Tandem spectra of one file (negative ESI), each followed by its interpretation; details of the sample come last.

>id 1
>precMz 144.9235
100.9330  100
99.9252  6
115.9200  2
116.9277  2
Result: Reads as inorganic or metal-containing ion. It comes off at 2.6 min. Energy setting: 35.

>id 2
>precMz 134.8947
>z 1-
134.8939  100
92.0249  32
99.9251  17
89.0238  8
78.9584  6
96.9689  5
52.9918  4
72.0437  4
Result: No confident formula. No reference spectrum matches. It comes off at 2.6 min. Energy setting: 35.

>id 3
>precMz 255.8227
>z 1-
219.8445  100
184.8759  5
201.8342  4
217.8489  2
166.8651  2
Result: Reads as inorganic or metal-containing ion. It comes off at 2.6 min. Energy setting: 35.

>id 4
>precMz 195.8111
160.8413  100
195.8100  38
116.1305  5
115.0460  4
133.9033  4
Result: Reads as inorganic or metal-containing ion. It comes off at 2.6 min. Energy setting: 35.

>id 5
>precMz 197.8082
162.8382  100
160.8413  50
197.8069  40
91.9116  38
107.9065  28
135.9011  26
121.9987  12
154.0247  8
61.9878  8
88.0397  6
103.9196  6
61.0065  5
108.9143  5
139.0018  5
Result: Reads as inorganic or metal-containing ion. It comes off at 2.6 min. Energy setting: 35.

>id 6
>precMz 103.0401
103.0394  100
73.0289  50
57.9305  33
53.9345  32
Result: Likely formula C4H8O3 ([M-H]-, ion C4H7O3-). It comes off at 2.6 min. Energy setting: 35.

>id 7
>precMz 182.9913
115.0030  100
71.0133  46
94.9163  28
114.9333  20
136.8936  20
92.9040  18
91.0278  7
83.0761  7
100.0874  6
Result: Tentatively Fumaric acid, O=C(O)C=CC(=O)O (C4H4O4, [M-H+HCOONa]-). Another ion of the same compound would help confirm this. It comes off at 2.6 min. Energy setting: 35.
Assigned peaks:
  71.0133 = C3H3O2- loss of C2HNaO4
  115.0030 = C4H3O4- loss of CHNaO2

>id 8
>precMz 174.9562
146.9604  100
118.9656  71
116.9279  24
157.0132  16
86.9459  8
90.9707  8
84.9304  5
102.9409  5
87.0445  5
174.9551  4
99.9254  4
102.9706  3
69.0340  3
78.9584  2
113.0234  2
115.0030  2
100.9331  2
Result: Likely calcium adduct ion: CaC3H3O6-. It comes off at 2.6 min. Energy setting: 35.

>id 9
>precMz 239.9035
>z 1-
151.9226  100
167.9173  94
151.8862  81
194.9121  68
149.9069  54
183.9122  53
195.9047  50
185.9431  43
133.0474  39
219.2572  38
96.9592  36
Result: Reads as inorganic or metal-containing ion. It comes off at 2.6 min. Energy setting: 35.

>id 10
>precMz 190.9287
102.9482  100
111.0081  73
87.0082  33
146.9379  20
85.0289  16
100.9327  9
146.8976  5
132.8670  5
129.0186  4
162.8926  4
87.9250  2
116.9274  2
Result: Reads as inorganic or metal-containing ion. The spectrum may be mixed. It comes off at 2.6 min. Energy setting: 35.

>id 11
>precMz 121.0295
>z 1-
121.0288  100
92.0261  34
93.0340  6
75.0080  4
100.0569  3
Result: Tentatively 4-hydroxybenzaldehyde, O=Cc1ccc(O)cc1 or a related isomer (C7H6O2, [M-H]-). Class: Organooxygen compounds. It comes off at 2.6 min. Energy setting: 35.
Assigned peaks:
  92.0261 = C6H4O-•
  93.0340 = C6H5O- loss of CO
  121.0288 = C7H5O2- (precursor)
Structure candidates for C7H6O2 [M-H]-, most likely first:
  50% 4-hydroxybenzaldehyde, O=Cc1ccc(O)cc1
  18% 3-Hydroxybenzaldehyde, O=Cc1cccc(O)c1
  4% 3-(hydroxymethylidene)cyclopenta-1,4-diene-1-carbaldehyde, O=CC1=CC(=CO)C=C1
  28% something else

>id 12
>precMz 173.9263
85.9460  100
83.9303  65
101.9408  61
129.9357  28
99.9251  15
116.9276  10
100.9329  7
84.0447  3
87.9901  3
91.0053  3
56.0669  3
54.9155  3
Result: Reads as inorganic or metal-containing ion. It comes off at 2.6 min. Energy setting: 35.

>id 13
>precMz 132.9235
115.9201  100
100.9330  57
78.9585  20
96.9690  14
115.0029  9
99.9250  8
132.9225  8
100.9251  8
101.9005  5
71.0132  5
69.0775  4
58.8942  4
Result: Reads as inorganic or metal-containing ion. The spectrum may be mixed. It comes off at 2.6 min. Energy setting: 35.

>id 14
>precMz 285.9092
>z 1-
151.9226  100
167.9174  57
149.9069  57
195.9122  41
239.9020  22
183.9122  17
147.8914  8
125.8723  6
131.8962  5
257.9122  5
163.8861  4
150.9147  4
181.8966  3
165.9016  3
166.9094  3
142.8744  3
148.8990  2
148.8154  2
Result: Reads as inorganic or metal-containing ion. It comes off at 2.6 min. Energy setting: 35.

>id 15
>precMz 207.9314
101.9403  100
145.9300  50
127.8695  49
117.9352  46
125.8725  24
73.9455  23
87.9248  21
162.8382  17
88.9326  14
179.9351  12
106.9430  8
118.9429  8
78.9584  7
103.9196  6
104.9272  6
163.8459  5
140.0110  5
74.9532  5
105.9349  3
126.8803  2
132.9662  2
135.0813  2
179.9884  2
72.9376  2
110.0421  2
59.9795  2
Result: Reads as inorganic or metal-containing ion. It comes off at 2.7 min. Energy setting: 35.

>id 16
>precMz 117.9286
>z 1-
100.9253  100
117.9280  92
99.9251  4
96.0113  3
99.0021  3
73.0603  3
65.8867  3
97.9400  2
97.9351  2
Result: Reads as inorganic or metal-containing ion. This scan alone may not settle the call. It comes off at 2.7 min. Energy setting: 35.

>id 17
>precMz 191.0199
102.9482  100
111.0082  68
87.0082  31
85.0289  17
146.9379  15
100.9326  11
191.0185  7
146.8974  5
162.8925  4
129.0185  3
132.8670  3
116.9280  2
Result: Best structure, with high confidence: Citric acid, O=C(O)CC(O)(CC(=O)O)C(=O)O (C6H8O7, [M-H]-). Some main peaks are unassigned, so the spectrum may be mixed. It comes off at 2.7 min. Energy setting: 35.

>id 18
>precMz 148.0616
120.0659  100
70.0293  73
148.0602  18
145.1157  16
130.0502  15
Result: Tentative composition C5H10NO4-. It comes off at 2.7 min. Energy setting: 35.
Assigned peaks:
  70.0293 = C3H4NO- loss of C2H6O3
  120.0659 = C4H10NO3- loss of CO
  130.0502 = C5H8NO3- loss of H2O
  148.0602 = C5H10NO4- (precursor)
Structure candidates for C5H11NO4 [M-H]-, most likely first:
  36% N-[1,3-dihydroxy-2-(hydroxymethyl)propan-2-yl]formamide, O=CNC(CO)(CO)CO
  10% N-(2,3,4-trihydroxybutyl)formamide, O=CNCC(O)C(O)CO
  4% N-(1,3,4-trihydroxybutan-2-yl)formamide, O=CNC(CO)C(O)CO
  50% something else

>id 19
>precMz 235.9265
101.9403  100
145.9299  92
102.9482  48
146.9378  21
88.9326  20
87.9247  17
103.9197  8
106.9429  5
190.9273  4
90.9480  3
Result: Reads as inorganic or metal-containing ion. It comes off at 2.7 min. Energy setting: 35.

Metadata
Organism or sample type: Homo sapiens
Acquired on: Thermo Fusion Tribrid Orbitrap
Preparation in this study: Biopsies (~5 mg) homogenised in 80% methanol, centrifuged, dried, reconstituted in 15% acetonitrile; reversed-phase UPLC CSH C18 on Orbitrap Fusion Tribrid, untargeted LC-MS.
Run details: material: colon biopsy; clinical group: ulcerative colitis; treatment: after FMT-AID; sample source: Biopsy; factor: Post-FMT
Project: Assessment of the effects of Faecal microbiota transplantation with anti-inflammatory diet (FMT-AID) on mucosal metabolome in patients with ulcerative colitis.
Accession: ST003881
